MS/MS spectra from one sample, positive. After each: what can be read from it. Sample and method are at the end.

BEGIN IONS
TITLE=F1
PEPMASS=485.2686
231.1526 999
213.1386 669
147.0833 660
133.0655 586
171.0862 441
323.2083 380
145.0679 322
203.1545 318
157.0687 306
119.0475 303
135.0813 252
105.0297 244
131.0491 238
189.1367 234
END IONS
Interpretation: Not annotated. RT 172 s.

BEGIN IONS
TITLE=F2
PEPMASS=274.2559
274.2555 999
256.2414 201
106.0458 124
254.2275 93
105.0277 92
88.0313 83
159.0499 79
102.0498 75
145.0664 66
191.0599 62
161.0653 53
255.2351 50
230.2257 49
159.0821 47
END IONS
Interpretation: No annotation. RT 177 s.

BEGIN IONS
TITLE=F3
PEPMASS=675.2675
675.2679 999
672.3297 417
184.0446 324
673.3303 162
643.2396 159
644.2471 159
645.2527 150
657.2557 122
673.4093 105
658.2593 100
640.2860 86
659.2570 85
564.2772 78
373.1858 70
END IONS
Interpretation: Precursor loses H2O to 657.2557, CH4O to 643.2396. RT 182 s.

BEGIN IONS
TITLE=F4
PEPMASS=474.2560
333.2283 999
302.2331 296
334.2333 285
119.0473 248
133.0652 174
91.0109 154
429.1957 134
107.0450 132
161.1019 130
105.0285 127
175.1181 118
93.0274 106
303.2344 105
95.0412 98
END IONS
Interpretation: No confident match or formula. RT 189 s.

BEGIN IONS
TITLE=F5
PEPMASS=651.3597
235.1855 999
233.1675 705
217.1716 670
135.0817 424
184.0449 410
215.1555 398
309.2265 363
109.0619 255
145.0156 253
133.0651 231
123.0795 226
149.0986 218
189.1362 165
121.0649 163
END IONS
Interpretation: Fragments with one fitting formula: 121.0649 C8H9O+. RT 189 s.

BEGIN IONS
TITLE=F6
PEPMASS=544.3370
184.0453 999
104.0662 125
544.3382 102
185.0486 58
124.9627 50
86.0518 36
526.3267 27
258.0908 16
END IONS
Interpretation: Formula candidates: C26H52NNaO7P+, score 0.52. Top candidate: [M+Na]+ of C26H52NO7P. RT 197 s.

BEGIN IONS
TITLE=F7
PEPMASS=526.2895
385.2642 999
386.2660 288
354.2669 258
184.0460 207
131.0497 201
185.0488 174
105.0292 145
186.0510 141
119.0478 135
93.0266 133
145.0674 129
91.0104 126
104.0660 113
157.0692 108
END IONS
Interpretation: Unassigned. RT 199 s.

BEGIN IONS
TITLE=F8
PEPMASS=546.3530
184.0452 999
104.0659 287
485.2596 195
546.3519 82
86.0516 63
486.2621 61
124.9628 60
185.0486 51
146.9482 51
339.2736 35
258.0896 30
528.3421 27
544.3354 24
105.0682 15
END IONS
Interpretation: Formula candidates: C26H54NNaO7P+, score 0.42. RT 207 s.

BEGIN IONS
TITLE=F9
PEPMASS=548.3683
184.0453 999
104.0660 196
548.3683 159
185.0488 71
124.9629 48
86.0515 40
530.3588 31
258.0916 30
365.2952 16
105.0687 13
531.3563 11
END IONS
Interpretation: Formula candidates: C26H56NNaO7P+, score 0.30. RT 210 s.

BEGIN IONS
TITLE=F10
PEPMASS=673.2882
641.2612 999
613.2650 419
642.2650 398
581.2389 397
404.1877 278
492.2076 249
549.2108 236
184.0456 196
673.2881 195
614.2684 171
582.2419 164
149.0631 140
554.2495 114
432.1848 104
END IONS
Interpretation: C36H41N4O9+; most likely C36H40N4O9 as [M+H]+. No structure assigned. RT 212 s.
Annotated peaks: 184.0456 C4H10NO7+ | 404.1877 C28H24N2O+• | 432.1848 C17H28N4O9+• | 492.2076 C34H26N3O+ | 549.2108 C31H33O9+ | 554.2495 C29H36N3O8+ | 581.2389 C33H33N4O6+ | 613.2650 C34H37N4O7+ | 641.2612 C35H37N4O8+ | 673.2881 C36H41N4O9+ (precursor)

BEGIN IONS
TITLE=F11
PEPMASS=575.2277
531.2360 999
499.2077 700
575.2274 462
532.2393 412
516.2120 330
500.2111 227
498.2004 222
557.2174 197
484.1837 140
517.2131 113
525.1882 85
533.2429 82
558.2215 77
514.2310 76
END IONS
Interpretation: Precursor loses H2O to 557.2174, CO2 to 531.2360. RT 217 s.

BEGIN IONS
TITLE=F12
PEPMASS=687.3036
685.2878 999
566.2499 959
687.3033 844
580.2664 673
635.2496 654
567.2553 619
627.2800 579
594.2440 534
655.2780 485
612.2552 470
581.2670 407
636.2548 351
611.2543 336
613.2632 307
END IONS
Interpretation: Precursor loses C2H4O2 to 627.2800. RT 224 s.

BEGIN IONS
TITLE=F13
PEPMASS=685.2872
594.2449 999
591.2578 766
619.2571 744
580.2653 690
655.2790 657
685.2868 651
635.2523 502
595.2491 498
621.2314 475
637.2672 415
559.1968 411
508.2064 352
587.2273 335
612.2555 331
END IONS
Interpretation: C37H41N4O9+; most likely C37H40N4O9 as [M+H]+. No structure assigned. This scan alone may not settle the call. RT 226 s.
Annotated peaks: 508.2064 C27H30N3O7+ | 559.1968 C32H31O9+ | 580.2653 C31H38N3O8+ | 591.2578 C34H39O9+ | 594.2449 C31H36N3O9+ | 619.2571 C36H35N4O6+ | 635.2523 C36H35N4O7+ | 637.2672 C36H37N4O7+ | 685.2868 C37H41N4O9+ (precursor)

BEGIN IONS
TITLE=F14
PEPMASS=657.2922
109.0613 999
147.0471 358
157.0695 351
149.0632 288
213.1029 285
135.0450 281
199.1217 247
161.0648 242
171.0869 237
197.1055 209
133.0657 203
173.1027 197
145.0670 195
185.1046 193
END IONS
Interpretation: Not annotated. RT 227 s.

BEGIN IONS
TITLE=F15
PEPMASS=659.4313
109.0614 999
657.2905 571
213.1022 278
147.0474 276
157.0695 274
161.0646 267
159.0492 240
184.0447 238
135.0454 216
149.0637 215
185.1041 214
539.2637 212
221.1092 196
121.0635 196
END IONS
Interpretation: No confident match or formula. RT 232 s.

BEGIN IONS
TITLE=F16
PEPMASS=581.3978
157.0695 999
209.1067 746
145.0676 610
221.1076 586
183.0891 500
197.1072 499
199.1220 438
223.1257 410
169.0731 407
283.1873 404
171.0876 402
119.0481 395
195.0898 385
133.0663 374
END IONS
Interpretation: Fragments with one fitting formula: 171.0876 C6H11N4O2+. RT 232 s.

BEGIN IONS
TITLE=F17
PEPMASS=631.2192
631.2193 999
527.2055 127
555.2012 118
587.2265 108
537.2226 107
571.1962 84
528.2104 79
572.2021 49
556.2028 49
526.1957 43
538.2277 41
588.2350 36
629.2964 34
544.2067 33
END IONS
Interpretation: C36H31N4O7+; most likely C36H30N4O7 as [M+H]+. No structure assigned. RT 234 s.

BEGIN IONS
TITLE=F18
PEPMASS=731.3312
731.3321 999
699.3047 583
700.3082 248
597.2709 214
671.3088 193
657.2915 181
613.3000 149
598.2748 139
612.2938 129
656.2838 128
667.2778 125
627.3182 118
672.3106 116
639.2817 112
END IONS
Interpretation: Precursor loses CH4O to 699.3047, C2H4O2 to 671.3088. RT 236 s.

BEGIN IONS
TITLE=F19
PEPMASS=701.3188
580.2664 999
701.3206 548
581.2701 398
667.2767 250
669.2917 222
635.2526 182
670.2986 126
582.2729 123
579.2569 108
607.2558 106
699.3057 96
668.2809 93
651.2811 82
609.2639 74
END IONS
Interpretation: Formula candidates: C39H49N4O4S2+, score 0.11. Precursor loses CH4O to 669.2917. RT 237 s.

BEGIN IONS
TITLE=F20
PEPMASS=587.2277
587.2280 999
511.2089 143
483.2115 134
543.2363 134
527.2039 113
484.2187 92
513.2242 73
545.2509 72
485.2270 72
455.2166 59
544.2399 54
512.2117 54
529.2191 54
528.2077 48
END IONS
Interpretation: Formula candidates: C26H39N2O11S+, score 0.42. Precursor loses CO2 to 543.2363. RT 238 s.

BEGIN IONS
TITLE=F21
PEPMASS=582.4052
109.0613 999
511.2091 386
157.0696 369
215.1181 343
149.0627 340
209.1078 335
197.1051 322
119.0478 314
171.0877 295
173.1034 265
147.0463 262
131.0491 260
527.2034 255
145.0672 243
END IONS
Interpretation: Fragments with one fitting formula: 173.1034 C6H13N4O2+, 171.0877 C6H11N4O2+. RT 241 s.

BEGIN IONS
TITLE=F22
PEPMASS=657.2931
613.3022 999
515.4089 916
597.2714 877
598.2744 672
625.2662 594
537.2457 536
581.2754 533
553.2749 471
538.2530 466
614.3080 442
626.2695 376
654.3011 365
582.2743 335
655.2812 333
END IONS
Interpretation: Tentative composition C36H41N4O8+. This ion alone may not settle the call. RT 248 s.
Annotated peaks: 537.2457 C29H35N3O7+• | 538.2530 C29H36N3O7+ | 581.2754 C34H37N4O5+ | 582.2743 C35H38N2O6+• | 597.2714 C34H37N4O6+ | 613.3022 C35H41N4O6+ | 625.2662 C35H37N4O7+

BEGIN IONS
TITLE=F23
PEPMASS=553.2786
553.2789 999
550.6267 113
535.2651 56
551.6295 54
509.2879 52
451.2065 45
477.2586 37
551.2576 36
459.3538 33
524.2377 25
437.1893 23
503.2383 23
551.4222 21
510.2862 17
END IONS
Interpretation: Tentative composition C30H42NaO8+. RT 249 s.

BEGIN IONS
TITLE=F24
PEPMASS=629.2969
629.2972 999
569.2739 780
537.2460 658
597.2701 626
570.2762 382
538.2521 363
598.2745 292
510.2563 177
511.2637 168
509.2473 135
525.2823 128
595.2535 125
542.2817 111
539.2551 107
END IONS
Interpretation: Precursor loses CH4O to 597.2701, C2H4O2 to 569.2739. RT 249 s.

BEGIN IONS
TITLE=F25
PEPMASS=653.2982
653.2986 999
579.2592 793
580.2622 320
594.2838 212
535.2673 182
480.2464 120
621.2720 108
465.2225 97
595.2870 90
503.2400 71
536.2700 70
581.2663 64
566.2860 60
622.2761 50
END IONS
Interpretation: C37H41N4O7+; most likely C37H40N4O7 as [M+H]+. No structure assigned. RT 258 s.
Structure candidates for C37H40N4O7 [M+H]+, most likely first: C=Cc1c2[nH]c(c1C)C=C1N=C(C(=C(O)C(=O)OC)C3=NC(=CC4=NC(=C2)C(C)=C4CC)C(C)=C3C(=O)OC)C(CCC(=O)OC)C1C, p=13% | none of these, p=87%
Annotated peaks: 465.2225 C35H29O+ | 579.2592 C34H35N4O5+ | 621.2720 C36H37N4O6+ | 653.2986 C37H41N4O7+ (precursor)

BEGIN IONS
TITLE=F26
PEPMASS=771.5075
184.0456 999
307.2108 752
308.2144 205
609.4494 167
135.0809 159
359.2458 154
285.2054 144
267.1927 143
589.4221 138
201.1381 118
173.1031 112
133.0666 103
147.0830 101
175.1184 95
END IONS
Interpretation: Fragments with one fitting formula: 173.1031 C6H13N4O2+, 135.0809 C9H11O+. RT 262 s.

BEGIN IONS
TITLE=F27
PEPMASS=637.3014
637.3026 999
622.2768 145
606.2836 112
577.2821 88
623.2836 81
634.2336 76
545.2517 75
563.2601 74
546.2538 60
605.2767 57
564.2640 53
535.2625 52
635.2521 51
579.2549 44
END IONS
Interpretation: Tentative composition C37H41N4O6+. This scan alone may not settle the call. RT 262 s.

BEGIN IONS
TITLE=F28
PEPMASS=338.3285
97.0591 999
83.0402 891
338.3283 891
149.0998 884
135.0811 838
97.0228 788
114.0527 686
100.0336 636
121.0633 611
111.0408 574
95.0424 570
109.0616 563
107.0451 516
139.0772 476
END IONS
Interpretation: Unassigned. RT 264 s.

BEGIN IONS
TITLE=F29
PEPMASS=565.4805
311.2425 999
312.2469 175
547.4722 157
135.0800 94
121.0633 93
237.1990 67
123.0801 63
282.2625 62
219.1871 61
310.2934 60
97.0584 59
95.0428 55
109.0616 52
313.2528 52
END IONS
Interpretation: Fragments with one fitting formula: 135.0800 C9H11O+, 123.0801 C8H11O+. RT 281 s.

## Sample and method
Source: Pseudo-nitzschia multistriata
Acquired on: impact HD
Preparation in this study: Cells dried and extracted with methanol; supernatants extracted by C18 solid phase extraction and eluted with methanol. UPLC Kinetex C18 column, Bruker Maxis Impact Q-TOF, ESI positive mode.
Study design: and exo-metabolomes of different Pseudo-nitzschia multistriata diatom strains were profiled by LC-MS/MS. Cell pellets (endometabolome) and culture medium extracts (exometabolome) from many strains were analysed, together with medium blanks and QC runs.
Sample metadata: material: cells (endometabolome)
Title: Pseudo-nitzschia multistriata
Repository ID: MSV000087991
